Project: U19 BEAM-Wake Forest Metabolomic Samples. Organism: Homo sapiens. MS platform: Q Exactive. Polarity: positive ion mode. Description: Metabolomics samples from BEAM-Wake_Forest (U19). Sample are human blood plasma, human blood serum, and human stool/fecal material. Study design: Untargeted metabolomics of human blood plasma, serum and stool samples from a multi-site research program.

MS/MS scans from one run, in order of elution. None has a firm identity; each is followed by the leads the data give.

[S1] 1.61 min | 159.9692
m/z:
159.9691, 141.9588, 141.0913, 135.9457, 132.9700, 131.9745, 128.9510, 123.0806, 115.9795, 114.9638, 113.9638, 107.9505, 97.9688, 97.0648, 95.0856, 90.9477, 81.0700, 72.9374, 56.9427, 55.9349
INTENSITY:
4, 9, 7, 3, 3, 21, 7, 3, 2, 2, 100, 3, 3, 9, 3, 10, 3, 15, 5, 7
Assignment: Likely inorganic or metal-containing ion. Confidence 0.80.

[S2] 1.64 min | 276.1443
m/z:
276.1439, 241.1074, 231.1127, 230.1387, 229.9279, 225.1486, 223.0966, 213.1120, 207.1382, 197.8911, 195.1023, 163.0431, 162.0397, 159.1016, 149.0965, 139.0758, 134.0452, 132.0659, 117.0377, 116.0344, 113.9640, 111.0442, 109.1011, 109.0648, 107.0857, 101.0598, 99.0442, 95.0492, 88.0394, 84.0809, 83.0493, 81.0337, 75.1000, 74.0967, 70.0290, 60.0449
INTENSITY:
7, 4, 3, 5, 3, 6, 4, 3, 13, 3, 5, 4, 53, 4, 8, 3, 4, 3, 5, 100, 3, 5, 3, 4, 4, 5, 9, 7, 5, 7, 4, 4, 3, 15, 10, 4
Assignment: Ion C12H22NO6+, likely [M+H]+ of C12H21NO6; structure open. A better scan would help confirm this. Confidence 0.83.
Peak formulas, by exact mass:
  70.0290 = C3H4NO+
  74.0967 = C4H12N+
  81.0337 = C5H5O+ (loss of C7H17NO5)
  83.0493 = C5H7O+ (loss of C7H15NO5)
  84.0809 = C5H10N+ (loss of C7H12O6)
  88.0394 = C3H6NO2+ (loss of C9H16O4)
  95.0492 = C6H7O+ (loss of C6H15NO5)
  99.0442 = C5H7O2+ (loss of C7H15NO4)
  101.0598 = C5H9O2+ (loss of C7H13NO4)
  111.0442 = C6H7O2+ (loss of C6H15NO4)
  116.0344 = C4H6NO3+ (loss of C8H16O3)
  134.0452 = C4H8NO4+ (loss of C8H14O2)
  149.0965 = C10H13O+ (loss of C2H9NO5)
  162.0397 = C5H8NO5+ (loss of C7H14O)
  195.1023 = C11H15O3+ (loss of CH7NO3)
  230.1387 = C11H20NO4+ (loss of CH2O2)
  276.1439 = C12H22NO6+ precursor

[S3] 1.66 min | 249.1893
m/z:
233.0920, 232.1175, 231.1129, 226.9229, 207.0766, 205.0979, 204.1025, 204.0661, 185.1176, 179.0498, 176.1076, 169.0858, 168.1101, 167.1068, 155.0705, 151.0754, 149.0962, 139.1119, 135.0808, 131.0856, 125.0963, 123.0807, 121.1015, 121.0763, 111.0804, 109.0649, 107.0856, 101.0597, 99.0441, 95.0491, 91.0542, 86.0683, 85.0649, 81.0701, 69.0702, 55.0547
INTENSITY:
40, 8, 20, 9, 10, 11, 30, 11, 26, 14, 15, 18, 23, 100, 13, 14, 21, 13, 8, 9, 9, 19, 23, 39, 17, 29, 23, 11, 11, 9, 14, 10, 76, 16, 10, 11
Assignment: Unassigned.

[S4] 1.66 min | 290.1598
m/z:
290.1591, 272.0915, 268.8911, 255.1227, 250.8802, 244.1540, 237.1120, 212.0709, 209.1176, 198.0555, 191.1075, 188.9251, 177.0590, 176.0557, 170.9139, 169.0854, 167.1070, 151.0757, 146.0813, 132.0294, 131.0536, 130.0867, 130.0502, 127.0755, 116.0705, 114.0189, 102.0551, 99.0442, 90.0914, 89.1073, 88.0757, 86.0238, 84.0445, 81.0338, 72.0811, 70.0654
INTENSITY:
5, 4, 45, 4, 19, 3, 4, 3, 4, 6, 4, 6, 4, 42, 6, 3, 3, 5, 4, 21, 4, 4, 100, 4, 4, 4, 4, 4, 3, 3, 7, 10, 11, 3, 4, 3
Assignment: Best ion formula, uncertain: C13H24NO6+. Confidence 0.56.
Peak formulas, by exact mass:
  84.0445 = C4H6NO+
  86.0238 = C3H4NO2+
  88.0757 = C4H10NO+
  102.0551 = C4H8NO2+ (loss of C9H16O4)
  130.0502 = C5H8NO3+ (loss of C8H16O3)
  132.0294 = C4H6NO4+ (loss of C9H18O2)
  146.0813 = C6H12NO3+ (loss of C7H12O3)
  151.0757 = C9H11O2+ (loss of C4H13NO4)
  176.0557 = C6H10NO5+ (loss of C7H14O)
  191.1075 = C12H15O2+ (loss of CH9NO4)
  209.1176 = C12H17O3+ (loss of CH7NO3)
  237.1120 = C13H17O4+ (loss of 2 H2O + NH3)
  290.1591 = C13H24NO6+ precursor

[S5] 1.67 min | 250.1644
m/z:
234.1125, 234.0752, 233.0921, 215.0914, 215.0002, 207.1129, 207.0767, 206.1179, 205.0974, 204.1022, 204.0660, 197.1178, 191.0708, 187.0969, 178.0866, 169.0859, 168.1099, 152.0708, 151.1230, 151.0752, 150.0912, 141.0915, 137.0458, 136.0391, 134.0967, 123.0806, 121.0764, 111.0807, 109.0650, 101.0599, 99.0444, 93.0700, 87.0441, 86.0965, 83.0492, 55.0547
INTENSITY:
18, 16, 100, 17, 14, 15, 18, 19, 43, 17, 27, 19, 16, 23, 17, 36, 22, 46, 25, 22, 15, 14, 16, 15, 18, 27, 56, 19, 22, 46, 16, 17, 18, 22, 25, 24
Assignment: Best ion formula, uncertain: C11H24NO5+. Another ion of the same compound would help confirm this.

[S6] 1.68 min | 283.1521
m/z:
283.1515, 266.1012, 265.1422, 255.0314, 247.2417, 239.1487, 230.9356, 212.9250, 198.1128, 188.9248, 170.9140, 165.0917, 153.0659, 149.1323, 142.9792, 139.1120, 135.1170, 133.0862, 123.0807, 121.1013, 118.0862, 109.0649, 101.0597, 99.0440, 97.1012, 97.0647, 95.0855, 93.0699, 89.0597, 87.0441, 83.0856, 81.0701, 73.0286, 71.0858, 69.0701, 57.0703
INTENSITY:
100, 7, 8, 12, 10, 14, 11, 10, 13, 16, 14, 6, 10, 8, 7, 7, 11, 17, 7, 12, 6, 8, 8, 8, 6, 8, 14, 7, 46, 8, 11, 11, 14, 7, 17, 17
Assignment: Losses from the precursor: H2O to 265.1422. By mass alone: 149.1323 C11H17+, 139.1120 C9H15O+, 133.0862 C6H13O3+, 121.1013 C9H13+, 118.0862 C5H12NO2+, 101.0597 C5H9O2+, 99.0440 C5H7O2+, 97.1012 C7H13+, 97.0647 C6H9O+, 95.0855 C7H11+, 93.0699 C7H9+, 89.0597 C4H9O2+, 87.0441 C4H7O2+, 83.0856 C6H11+, 81.0701 C6H9+, 73.0286 C3H5O2+, 71.0858 C5H11+, 69.0701 C5H9+, 57.0703 C4H9+. Possible markers: 133.0862 (polyethylene glycol unit), 89.0597 (polyethylene glycol unit).

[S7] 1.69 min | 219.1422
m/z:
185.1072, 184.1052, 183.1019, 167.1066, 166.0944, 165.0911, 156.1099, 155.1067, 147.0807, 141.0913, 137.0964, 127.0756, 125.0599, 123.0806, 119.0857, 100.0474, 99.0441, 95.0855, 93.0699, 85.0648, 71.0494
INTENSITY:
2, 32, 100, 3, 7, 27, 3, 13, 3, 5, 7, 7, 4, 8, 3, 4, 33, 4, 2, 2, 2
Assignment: Ion C10H20NO4+, likely [M+NH4]+ of C10H16O4; structure open. The selected precursor is its M+1 isotope peak. Confidence 0.92.

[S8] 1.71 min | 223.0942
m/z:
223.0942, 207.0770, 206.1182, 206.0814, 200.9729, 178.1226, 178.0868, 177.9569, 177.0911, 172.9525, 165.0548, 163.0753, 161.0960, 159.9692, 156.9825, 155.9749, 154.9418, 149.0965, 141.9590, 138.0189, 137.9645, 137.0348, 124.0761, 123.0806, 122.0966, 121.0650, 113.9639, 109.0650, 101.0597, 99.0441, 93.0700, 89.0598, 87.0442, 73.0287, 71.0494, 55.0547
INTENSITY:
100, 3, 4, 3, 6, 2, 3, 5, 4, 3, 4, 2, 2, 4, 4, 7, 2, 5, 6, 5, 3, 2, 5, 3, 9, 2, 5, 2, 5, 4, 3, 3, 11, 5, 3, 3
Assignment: Best ion formula, uncertain: C10H16NaO4+.

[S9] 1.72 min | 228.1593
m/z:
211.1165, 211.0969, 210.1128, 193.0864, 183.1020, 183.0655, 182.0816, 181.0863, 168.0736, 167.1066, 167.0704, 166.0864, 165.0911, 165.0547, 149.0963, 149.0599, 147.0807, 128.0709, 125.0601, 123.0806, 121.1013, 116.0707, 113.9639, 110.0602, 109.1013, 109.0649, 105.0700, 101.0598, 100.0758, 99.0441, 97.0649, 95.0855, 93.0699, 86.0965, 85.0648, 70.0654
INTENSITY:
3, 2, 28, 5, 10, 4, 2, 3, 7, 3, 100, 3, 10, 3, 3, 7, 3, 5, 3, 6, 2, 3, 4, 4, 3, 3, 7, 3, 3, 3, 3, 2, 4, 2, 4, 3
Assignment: Ion C12H22NO3+, likely [M+NH4]+ of C12H18O3; structure open. Some main peaks are unassigned, so the spectrum may be mixed.

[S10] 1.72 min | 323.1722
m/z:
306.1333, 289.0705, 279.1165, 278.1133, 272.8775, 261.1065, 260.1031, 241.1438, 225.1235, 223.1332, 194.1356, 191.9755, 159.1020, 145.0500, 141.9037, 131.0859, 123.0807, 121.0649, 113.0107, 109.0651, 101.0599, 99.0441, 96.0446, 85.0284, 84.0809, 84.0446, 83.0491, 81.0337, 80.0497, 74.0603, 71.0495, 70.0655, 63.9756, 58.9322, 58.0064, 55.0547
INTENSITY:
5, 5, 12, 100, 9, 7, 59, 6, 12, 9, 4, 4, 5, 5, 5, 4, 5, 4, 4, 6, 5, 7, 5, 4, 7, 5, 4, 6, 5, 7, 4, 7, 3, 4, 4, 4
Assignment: By mass alone: 159.1020 C8H15O3+, 123.0807 C8H11O+, 109.0651 C7H9O+, 101.0599 C5H9O2+, 99.0441 C5H7O2+, 84.0809 C5H10N+, 81.0337 C5H5O+, 74.0603 C3H8NO+, 70.0655 C4H8N+.

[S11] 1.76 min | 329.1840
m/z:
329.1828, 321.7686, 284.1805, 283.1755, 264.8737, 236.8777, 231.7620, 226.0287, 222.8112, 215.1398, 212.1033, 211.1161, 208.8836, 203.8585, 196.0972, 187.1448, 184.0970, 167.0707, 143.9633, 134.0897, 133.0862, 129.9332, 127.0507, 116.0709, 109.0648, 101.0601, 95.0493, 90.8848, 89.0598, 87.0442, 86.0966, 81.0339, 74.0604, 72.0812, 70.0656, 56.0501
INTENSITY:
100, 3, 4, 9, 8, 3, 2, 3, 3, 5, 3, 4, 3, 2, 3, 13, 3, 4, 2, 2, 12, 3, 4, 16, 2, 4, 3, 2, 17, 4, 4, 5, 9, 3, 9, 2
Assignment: By mass alone: 167.0707 C9H11O3+, 133.0862 C6H13O3+, 127.0507 C5H7N2O2+, 116.0709 C5H10NO2+, 109.0648 C7H9O+, 101.0601 C5H9O2+, 95.0493 C6H7O+, 89.0598 C4H9O2+, 87.0442 C4H7O2+, 86.0966 C5H12N+, 81.0339 C5H5O+, 74.0604 C3H8NO+, 72.0812 C4H10N+, 70.0656 C4H8N+. Possible markers: 133.0862 (polyethylene glycol unit), 89.0598 (polyethylene glycol unit), 86.0966 (leucine or isoleucine immonium).

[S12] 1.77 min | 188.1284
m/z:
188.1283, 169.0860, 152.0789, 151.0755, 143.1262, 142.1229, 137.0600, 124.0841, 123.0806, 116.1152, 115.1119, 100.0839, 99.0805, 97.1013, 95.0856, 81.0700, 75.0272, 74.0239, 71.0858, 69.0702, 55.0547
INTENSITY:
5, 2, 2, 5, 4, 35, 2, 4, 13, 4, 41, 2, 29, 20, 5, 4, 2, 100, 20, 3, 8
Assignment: [M+H]+ of C9H17NO3, probably 2-amino-4-oxononanoic acid, CCCCCC(=O)CC(N)C(=O)O. Confidence 0.70.
Peak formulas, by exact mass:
  55.0547 = C4H7+ (loss of C5H11NO3)
  71.0858 = C5H11+ from *CCCCC
  74.0239 = C2H4NO2+ (loss of C7H14O)
  95.0856 = C7H11+ (loss of C2H7NO3)
  97.1013 = C7H13+ (loss of C2H5NO3)
  99.0805 = C6H11O+ from *C(=O)CCCCC
  115.1119 = C7H15O+ from *CC(=O)CCCCC
  123.0806 = C8H11O+ (loss of CH7NO2)
  142.1229 = C8H16NO+ (loss of CH2O2)
  188.1283 = C9H18NO3+ precursor
Chance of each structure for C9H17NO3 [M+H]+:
  2-amino-4-oxononanoic acid, CCCCCC(=O)CC(N)C(=O)O, p=70%
  something else, p=30%

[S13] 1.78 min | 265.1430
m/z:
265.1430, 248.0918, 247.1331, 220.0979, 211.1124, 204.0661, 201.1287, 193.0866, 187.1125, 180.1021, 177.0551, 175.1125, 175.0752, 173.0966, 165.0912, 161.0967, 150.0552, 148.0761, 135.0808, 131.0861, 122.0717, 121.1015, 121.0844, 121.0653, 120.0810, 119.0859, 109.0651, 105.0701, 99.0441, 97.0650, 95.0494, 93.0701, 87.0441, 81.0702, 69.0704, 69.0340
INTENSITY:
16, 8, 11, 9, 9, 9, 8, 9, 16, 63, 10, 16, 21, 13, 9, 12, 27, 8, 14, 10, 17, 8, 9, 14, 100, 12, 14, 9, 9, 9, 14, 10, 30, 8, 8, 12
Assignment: Losses from the precursor: H2O to 247.1331, C6H10O4 to 119.0859. By mass alone: 165.0912 C10H13O2+, 135.0808 C9H11O+, 131.0861 C10H11+, 122.0717 C6H8N3+, 121.1015 C9H13+, 121.0653 C8H9O+, 120.0810 C8H10N+, 119.0859 C9H11+, 109.0651 C7H9O+, 105.0701 C8H9+, 99.0441 C5H7O2+, 97.0650 C6H9O+, 95.0494 C6H7O+, 93.0701 C7H9+, 87.0441 C4H7O2+, 81.0702 C6H9+, 69.0704 C5H9+, 69.0340 C4H5O+. Possible markers: 120.0810 (phenylalanine immonium).

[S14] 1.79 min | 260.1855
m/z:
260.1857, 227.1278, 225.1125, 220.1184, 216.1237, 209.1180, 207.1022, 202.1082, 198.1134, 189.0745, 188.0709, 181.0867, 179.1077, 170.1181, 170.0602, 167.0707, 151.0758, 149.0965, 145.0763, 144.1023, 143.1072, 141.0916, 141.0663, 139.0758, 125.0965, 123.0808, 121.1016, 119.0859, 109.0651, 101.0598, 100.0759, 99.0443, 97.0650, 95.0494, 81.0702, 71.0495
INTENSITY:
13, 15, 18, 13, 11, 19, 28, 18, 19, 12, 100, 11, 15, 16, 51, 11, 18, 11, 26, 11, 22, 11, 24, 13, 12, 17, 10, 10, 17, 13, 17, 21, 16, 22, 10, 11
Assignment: Best ion formula, uncertain: C13H26NO4+.

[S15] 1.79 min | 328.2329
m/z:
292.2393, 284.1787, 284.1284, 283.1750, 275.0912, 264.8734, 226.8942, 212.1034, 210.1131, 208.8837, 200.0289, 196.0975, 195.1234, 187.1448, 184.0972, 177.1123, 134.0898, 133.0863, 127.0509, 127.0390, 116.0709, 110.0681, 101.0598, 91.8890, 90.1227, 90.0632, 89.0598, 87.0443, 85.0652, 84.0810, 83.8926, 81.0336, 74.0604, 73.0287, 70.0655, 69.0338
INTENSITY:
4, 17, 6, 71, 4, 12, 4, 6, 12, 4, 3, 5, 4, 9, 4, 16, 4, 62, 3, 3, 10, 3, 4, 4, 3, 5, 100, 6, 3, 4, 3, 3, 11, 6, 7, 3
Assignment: Best ion formula, uncertain: C14H34NO7+. Confidence 0.70.
Peak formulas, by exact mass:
  73.0287 = C3H5O2+
  87.0443 = C4H7O2+
  89.0598 = C4H9O2+
  133.0863 = C6H13O3+ (loss of C8H21NO4)
  177.1123 = C8H17O4+ (loss of C6H17NO3)
  283.1750 = C12H27O7+ (loss of C2H7N)
Chance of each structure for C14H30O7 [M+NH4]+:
  CCOCCOCCOCCOCCOCCOCCO, p=38%
  something else, p=62%

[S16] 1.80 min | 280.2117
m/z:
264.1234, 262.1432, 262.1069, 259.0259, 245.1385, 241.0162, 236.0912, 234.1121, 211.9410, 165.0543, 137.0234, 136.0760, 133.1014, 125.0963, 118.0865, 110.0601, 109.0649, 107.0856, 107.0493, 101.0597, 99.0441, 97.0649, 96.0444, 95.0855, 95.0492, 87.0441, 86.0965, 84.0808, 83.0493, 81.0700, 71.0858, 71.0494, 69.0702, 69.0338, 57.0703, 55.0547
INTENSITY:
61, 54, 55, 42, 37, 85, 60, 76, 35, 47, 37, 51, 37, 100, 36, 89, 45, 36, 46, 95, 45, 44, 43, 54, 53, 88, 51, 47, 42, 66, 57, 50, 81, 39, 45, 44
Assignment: Best ion formula, uncertain: C13H30NO5+. The call may need more than this one scan. Confidence 0.67.
Peak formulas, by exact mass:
  55.0547 = C4H7+
  57.0703 = C4H9+
  69.0338 = C4H5O+
  69.0702 = C5H9+
  71.0494 = C4H7O+
  71.0858 = C5H11+
  81.0700 = C6H9+ (loss of C7H21NO5)
  83.0493 = C5H7O+ (loss of C8H23NO4)
  84.0808 = C5H10N+ (loss of C8H20O5)
  86.0965 = C5H12N+ (loss of C8H18O5)
  87.0441 = C4H7O2+ (loss of C9H23NO3)
  95.0492 = C6H7O+ (loss of C7H23NO4)
  95.0855 = C7H11+ (loss of C6H19NO5)
  96.0444 = C5H6NO+ (loss of C8H24O4)
  97.0649 = C6H9O+ (loss of C7H21NO4)
  99.0441 = C5H7O2+ (loss of C8H23NO3)
  101.0597 = C5H9O2+ (loss of C8H21NO3)
  107.0493 = C7H7O+ (loss of C6H23NO4)
  107.0856 = C8H11+ (loss of C5H19NO5)
  109.0649 = C7H9O+ (loss of C6H21NO4)
  110.0601 = C6H8NO+ (loss of C7H22O4)
  118.0865 = C5H12NO2+ (loss of C8H18O3)
  125.0963 = C8H13O+ (loss of C5H17NO4)
  133.1014 = C10H13+ (loss of C3H17NO5)
  136.0760 = C8H10NO+ (loss of C5H20O4)
